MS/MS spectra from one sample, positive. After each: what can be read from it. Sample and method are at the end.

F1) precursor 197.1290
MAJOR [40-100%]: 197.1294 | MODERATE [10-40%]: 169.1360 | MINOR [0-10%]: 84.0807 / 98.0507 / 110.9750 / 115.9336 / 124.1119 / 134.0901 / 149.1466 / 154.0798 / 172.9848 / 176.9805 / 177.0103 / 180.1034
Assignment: Losses from the precursor: NH3 to 180.1034. Peaks explained: 124.1119 C8H14N+, 84.0807 C5H10N+. Best ion formula, uncertain: C10H17N2O2+. Observed at 12.8 min.

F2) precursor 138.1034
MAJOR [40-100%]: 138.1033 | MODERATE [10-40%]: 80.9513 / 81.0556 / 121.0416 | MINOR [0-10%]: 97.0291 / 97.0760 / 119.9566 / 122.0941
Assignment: Best ion formula, uncertain: C7H12N3+. A better scan would help confirm this. Observed at 8.2 min.

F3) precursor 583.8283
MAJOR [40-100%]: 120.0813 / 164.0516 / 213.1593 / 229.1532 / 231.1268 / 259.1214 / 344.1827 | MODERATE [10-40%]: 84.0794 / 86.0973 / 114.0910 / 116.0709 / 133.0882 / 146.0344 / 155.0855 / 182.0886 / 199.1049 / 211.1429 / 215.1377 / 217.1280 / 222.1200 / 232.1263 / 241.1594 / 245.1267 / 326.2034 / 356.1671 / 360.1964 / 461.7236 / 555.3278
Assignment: Fragments with one fitting formula: 155.0855 C12H11+, 120.0813 C8H10N+, 116.0709 C5H10NO2+, 86.0973 C5H12N+. Possible markers: 120.0813 (phenylalanine immonium), 86.0973 (leucine or isoleucine immonium). No confident formula. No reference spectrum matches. Observed at 3.1 min.

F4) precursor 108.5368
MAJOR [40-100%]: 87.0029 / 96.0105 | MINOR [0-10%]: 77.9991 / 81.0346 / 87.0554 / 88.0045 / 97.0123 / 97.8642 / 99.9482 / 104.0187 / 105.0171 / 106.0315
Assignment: No confident formula. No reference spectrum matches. Observed at 10.5 min.

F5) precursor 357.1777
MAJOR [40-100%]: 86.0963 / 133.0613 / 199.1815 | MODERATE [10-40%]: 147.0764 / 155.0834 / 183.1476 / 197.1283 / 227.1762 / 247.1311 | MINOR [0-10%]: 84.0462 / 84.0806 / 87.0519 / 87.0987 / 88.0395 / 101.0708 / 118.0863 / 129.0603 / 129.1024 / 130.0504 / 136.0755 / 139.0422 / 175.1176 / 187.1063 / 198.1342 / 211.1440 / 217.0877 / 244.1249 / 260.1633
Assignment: Assigned ions: 227.1762 C12H23N2O2+, 199.1815 C11H23N2O+, 133.0613 C4H9N2O3+, 86.0963 C5H12N+. Best ion formula, uncertain: C15H25N4O6+. (p = 0.80). Observed at 1.1 min.

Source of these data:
Sample origin: Escherichia coli
MS platform: maXis 4G
Preparation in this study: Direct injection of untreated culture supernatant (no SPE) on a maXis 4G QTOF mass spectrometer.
Material: culture supernatant
Setting: American Gut bloom isolates
Method: direct injection, maXis 4G
Extract: untreated, no SPE
Project: AMG Bloom Attack untreated supernatant
Tags: bloom, bacteria, cultures
MassIVE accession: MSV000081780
